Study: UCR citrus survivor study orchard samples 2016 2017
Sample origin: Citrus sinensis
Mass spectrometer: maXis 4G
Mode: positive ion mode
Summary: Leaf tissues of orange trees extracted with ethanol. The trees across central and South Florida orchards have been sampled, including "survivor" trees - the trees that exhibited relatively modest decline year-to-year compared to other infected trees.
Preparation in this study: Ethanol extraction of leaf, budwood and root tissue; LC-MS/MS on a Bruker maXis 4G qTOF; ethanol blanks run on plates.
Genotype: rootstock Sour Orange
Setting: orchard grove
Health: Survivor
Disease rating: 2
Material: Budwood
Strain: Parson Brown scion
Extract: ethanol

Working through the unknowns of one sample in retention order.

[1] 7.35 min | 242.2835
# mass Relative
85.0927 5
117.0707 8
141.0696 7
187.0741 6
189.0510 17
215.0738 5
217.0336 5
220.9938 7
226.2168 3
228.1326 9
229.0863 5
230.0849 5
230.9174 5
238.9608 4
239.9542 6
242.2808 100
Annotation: Ion formula probably C16H36N+. This scan alone may not settle the call.

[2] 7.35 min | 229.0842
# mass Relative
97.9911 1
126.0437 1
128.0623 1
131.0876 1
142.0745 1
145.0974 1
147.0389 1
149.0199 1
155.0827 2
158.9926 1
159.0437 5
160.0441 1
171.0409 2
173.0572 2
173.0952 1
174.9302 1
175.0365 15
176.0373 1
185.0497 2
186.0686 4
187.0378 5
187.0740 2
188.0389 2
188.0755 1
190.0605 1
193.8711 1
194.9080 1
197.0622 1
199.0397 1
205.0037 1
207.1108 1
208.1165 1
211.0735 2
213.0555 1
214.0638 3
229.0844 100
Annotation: Ion formula C14H13O3+; adduct and structure open.

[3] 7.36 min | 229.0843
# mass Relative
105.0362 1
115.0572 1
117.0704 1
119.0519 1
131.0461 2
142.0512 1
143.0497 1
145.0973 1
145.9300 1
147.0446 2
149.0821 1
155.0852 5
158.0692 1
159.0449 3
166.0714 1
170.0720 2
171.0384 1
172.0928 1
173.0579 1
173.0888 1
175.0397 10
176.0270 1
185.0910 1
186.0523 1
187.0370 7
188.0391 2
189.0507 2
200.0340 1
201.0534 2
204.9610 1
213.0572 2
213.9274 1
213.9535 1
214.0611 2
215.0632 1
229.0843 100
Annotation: Ion formula C14H13O3+; adduct and structure open. This scan alone may not settle the call.

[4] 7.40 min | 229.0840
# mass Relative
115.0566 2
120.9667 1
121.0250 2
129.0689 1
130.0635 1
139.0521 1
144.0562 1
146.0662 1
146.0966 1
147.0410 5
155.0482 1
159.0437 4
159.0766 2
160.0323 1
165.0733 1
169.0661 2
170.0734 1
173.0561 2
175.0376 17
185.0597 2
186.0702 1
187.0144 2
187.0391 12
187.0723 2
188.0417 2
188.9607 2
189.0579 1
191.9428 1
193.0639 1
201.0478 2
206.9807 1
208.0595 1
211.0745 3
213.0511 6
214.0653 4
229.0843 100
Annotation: Ion formula C14H13O3+; adduct and structure open. This scan alone may not settle the call.

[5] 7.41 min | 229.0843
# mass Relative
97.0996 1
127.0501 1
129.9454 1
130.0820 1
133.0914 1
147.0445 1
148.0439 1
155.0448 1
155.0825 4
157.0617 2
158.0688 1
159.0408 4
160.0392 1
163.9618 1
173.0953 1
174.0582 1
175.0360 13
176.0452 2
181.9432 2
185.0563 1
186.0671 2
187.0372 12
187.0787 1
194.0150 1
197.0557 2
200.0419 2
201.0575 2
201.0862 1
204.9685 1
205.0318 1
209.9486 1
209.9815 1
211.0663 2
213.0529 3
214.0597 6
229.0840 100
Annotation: Ion formula C14H13O3+; adduct and structure open. This scan alone may not settle the call.

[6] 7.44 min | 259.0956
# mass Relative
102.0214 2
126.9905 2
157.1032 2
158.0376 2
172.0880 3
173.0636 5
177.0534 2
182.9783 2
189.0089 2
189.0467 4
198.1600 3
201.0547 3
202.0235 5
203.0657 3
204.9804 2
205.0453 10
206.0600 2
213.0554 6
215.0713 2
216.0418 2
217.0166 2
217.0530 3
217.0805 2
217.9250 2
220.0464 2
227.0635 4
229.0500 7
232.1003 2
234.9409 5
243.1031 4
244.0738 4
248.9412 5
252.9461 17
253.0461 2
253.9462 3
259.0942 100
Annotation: Ion formula probably C15H15O4+.

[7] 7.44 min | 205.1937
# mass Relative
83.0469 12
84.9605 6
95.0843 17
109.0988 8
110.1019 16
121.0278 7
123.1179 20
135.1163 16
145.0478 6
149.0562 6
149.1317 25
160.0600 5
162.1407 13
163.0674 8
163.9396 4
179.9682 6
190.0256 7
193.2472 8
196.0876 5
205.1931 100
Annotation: Ion formula C15H25+; adduct and structure open.

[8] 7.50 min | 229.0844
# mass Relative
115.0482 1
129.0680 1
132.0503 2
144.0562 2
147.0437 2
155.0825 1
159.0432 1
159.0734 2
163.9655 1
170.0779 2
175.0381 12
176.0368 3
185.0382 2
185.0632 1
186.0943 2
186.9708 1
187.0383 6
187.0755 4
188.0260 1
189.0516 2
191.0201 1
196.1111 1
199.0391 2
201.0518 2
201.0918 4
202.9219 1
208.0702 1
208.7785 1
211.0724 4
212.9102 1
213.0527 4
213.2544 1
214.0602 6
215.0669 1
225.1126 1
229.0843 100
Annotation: Ion formula C14H13O3+; adduct and structure open. This scan alone may not settle the call.

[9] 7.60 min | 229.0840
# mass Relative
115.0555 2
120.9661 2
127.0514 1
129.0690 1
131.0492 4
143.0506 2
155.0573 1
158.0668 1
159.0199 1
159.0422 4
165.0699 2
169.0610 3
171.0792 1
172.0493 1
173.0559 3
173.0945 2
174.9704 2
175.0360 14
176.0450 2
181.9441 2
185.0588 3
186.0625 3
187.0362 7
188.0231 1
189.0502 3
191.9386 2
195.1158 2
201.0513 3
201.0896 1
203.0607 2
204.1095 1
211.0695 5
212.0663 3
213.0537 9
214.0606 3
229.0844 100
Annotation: Ion formula C14H13O3+; adduct and structure open. This scan alone may not settle the call.

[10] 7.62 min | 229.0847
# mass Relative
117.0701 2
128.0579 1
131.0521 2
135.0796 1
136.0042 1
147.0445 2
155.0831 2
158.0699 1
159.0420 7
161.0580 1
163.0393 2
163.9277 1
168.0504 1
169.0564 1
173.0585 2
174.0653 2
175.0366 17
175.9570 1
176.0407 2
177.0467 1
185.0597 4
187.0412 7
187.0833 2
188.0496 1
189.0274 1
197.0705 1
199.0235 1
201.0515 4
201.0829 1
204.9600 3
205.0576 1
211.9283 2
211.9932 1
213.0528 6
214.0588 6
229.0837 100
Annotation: Likely formula C14H12O3 ([M+H]+, ion C14H13O3+). Likely class: Coumarins and derivatives. This scan alone may not settle the call.
Candidates for C14H12O3 [M+H]+, with the chance of each: Seselin, CC1(C)C=Cc2c(ccc3ccc(=O)oc23)O1 (0.08); angenomalin, C=C(C)C1Cc2c(ccc3ccc(=O)oc23)O1 (0.07); not listed (0.85)
Peak formulas, by exact mass: 117.0701 C9H9+; 159.0420 C10H7O2+ (loss of C4H6O); 161.0580 C10H9O2+ (loss of C4H4O); 173.0585 C11H9O2+ (loss of C3H4O); 174.0653 C11H10O2+•; 175.0366 C10H7O3+ (loss of C4H6); 185.0597 C12H9O2+ (loss of C2H4O); 213.0528 C13H9O3+ (loss of CH4); 229.0837 precursor

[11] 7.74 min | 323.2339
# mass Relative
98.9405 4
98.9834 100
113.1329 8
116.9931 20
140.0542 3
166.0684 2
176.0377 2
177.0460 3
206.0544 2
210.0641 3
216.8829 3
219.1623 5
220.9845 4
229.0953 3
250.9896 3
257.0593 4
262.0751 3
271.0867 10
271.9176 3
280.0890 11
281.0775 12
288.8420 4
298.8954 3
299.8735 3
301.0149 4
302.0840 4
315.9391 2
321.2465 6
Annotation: Likely formula C16H35O4P ([M+H]+, ion C16H36O4P+). Likely class: Organic phosphoric acids and derivatives. This scan alone may not settle the call.
Candidates for C16H35O4P [M+H]+, with the chance of each: Bis(2-ethylhexyl) phosphate, CCCCC(CC)COP(=O)(O)OCC(CC)CCCC (0.35); not listed (0.65)
Peak formulas, by exact mass: 98.9834 H4O4P+

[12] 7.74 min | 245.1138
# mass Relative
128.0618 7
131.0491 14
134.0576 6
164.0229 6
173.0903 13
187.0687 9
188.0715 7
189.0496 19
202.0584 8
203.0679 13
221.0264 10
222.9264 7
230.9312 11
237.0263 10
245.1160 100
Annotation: Ion formula C15H17O3+; adduct and structure open. This scan alone may not settle the call.

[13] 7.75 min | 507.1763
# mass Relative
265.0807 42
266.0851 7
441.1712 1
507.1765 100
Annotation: Ion formula probably C30H28NaO6+. This scan alone may not settle the call.
Peak formulas, by exact mass: 265.0807 C15H14NaO3+; 507.1765 precursor

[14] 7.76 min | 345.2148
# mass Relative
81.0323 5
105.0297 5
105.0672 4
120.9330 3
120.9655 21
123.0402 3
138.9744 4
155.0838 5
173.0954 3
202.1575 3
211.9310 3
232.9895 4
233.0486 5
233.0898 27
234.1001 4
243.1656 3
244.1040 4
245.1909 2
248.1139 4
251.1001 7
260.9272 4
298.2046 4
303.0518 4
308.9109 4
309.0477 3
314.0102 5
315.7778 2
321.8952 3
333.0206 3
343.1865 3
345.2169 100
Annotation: [M+Na]+ of C16H35O4P; best candidate, uncertain: Bis(2-ethylhexyl) phosphate, CCCCC(CC)COP(=O)(O)OCC(CC)CCCC.

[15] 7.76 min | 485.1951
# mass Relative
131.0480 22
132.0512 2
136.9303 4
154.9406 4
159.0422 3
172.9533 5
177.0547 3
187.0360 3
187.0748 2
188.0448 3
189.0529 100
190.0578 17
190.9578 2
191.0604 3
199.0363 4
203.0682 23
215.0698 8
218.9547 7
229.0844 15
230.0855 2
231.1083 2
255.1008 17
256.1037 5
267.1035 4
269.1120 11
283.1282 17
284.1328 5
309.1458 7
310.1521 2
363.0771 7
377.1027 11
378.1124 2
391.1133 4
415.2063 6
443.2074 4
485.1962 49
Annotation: Likely formula C30H28O6 ([M+H]+, ion C30H29O6+). Likely class: Coumarins and derivatives.
Peak formulas, by exact mass: 131.0480 C9H7O+; 189.0529 C11H9O3+; 199.0363 C12H7O3+; 203.0682 C12H11O3+; 215.0698 C13H11O3+; 229.0844 C14H13O3+; 255.1008 C16H15O3+; 309.1458 C20H21O3+; 391.1133 C23H19O6+ (loss of C7H10); 485.1962 precursor
